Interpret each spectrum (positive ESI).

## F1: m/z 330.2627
277.215: 100 (C18H29O2+ (loss of 2 H2O + NH3)) / 231.211: 49 (C17H27+ (loss of CH9NO4)) / 175.149: 45 (C13H19+ (loss of C5H17NO4)) / 147.115: 34 / 133.100: 49 (C10H13+ (loss of C8H23NO4)) / 109.101: 50 (C8H13+) / 97.100: 35 (C7H13+) / 95.086: 40 (C7H11+)
83.085: 42 (C6H11+) / 69.070: 80 (C5H9+)
What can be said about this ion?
Tentative composition C18H36NO4+. (p = 0.81).

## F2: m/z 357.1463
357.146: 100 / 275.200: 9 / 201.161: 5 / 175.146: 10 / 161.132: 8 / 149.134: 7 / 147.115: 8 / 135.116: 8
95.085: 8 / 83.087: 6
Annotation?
Tentative composition C19H21N2O5+. The call may need more than this one scan.

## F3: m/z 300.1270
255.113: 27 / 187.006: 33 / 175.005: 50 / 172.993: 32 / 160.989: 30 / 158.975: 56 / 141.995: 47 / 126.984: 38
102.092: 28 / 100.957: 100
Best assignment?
Unassigned.

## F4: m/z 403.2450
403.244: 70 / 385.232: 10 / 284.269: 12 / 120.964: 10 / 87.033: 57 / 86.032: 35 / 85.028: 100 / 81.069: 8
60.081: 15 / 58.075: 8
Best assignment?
By mass alone: 85.028 C4H5O2+, 60.081 C3H10N+.

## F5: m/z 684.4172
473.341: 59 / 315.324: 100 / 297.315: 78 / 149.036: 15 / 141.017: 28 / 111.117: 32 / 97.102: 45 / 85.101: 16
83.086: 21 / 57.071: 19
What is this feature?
By mass alone: 111.117 C8H15+, 97.102 C7H13+, 85.101 C6H13+, 83.086 C6H11+, 57.071 C4H9+.

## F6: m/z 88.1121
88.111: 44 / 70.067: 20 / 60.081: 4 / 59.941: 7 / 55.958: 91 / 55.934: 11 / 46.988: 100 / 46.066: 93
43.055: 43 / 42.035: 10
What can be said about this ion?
C5H14N+; most likely C5H13N as [M+H]+. No structure assigned. Some main peaks are unassigned, so the spectrum may be mixed.

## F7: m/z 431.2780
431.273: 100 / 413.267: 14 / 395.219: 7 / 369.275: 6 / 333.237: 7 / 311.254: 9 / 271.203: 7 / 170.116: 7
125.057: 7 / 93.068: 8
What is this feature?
Precursor loses H2O to 413.267.

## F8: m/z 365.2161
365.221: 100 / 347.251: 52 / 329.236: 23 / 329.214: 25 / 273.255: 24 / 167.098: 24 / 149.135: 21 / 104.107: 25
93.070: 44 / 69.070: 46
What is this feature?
By mass alone: 104.107 C5H14NO+, 93.070 C7H9+, 69.070 C5H9+.

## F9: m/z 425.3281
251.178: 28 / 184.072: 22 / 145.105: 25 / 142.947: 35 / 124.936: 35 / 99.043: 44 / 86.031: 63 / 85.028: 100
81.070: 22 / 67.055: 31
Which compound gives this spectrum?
By mass alone: 85.028 C4H5O2+, 81.070 C6H9+, 67.055 C5H7+.

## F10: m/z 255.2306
121.098: 59 / 115.073: 39 / 107.087: 48 (C8H11+ (loss of C8H20O2)) / 97.102: 100 (C7H13+ (loss of C9H18O2)) / 83.085: 45 (C6H11+ (loss of C10H20O2)) / 81.069: 85 (C6H9+ (loss of C10H22O2)) / 69.071: 93 (C5H9+ (loss of C11H22O2)) / 67.055: 79 (C5H7+ (loss of C11H24O2))
57.071: 61 / 55.054: 48 (C4H7+)
Annotation?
Tentative composition C16H31O2+. (p = 0.86).

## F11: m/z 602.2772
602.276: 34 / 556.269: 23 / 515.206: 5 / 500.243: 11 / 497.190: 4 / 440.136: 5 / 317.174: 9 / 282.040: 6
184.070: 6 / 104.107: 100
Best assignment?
Precursor loses CH2O2 to 556.269. By mass alone: 104.107 C5H14NO+.

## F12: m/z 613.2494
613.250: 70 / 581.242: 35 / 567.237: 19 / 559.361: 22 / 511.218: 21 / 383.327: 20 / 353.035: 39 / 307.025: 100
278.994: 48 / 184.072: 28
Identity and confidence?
Unknown.

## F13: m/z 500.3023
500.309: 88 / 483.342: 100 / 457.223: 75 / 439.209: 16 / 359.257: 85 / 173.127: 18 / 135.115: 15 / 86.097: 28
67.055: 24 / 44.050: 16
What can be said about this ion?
By mass alone: 86.097 C5H12N+, 67.055 C5H7+, 44.050 C2H6N+.

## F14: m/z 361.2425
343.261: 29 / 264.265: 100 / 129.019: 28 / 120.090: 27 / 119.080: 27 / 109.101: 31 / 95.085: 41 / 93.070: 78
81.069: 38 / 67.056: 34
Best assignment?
By mass alone: 119.080 C4H11N2O2+, 109.101 C8H13+, 95.085 C7H11+, 93.070 C7H9+.

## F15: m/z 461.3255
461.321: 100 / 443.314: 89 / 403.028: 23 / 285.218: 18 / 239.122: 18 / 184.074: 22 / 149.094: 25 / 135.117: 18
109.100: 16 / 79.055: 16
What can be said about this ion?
Precursor loses H2O to 443.314. By mass alone: 135.117 C10H15+, 79.055 C6H7+.

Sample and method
Organism: Homo sapiens
MS platform: 6545 Q-TOF LC/MS
Study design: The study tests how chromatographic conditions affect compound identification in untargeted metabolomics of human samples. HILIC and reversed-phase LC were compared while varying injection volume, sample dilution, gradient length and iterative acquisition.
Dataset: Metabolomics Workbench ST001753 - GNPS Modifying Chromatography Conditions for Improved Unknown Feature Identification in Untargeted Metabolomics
Keywords: GNPS
Repository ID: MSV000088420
